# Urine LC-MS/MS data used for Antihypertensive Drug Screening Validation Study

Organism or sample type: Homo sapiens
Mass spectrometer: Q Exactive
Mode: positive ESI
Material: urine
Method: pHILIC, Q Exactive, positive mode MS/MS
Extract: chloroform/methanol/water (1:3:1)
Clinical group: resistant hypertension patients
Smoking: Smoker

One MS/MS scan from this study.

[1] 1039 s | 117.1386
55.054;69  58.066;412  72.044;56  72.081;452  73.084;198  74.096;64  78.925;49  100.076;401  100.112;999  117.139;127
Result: Low-mass fragments fit 100.112 C6H14N+, 74.096 C4H12N+, 72.081 C4H10N+.
